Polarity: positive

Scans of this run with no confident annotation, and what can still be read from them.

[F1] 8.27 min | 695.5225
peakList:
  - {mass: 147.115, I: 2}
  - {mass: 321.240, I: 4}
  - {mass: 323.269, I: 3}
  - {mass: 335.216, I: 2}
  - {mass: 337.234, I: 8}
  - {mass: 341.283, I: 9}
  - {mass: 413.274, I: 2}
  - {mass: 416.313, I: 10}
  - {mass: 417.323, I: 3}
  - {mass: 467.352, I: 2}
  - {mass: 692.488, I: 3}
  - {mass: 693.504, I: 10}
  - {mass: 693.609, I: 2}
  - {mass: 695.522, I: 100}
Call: Best ion formula, uncertain: C42H72NaO6+. This scan alone may not settle the call.

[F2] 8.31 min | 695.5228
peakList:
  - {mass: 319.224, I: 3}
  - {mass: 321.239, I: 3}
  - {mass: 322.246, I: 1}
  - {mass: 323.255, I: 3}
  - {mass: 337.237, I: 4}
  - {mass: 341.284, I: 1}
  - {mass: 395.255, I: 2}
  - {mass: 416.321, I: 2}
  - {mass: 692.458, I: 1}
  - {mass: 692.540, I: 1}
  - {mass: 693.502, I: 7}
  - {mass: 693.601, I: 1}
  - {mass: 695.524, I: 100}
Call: Best ion formula, uncertain: C42H72NaO6+.
Annotated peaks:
319.224 C18H32NaO3+
321.239 C18H34NaO3+
323.255 C18H36NaO3+
337.237 C20H33O4+
341.284 C24H37O+
395.255 C24H36NaO3+
695.524 precursor
Possible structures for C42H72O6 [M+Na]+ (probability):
0.10 CCCCCCCCC=CCCCCCCCC(=O)OC1CCC2(C)C(C1)CC(O)C1C2CC(O)C2(C)C(C(C)CCC(=O)O)CCC12
0.06 CCCCCCC(O)CCCCCCCCCCC(=O)OC1CCC2(C)C(CCC3C2CC(=O)C2(C)C(C(C)CCC(=O)O)CCC32)C1 (in silico)
0.84 other

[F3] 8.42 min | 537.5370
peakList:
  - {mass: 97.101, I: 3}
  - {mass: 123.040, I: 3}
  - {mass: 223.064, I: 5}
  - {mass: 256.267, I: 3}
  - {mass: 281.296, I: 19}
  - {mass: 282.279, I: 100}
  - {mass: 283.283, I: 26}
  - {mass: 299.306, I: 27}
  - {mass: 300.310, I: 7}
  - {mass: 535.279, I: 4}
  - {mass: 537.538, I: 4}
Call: [M+H]+ of C34H68N2O2; a weak lead is N-[2-(hexadecanoylamino)ethyl]hexadecanamide, CCCCCCCCCCCCCCCC(=O)NCCNC(=O)CCCCCCCCCCCCCCC or something close to it.
Annotated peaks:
281.296 C18H37N2+
282.279 C18H36NO+
299.306 C18H39N2O+
537.538 precursor
Possible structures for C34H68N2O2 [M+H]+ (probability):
0.68 N-[2-(hexadecanoylamino)ethyl]hexadecanamide, CCCCCCCCCCCCCCCC(=O)NCCNC(=O)CCCCCCCCCCCCCCC
0.32 other
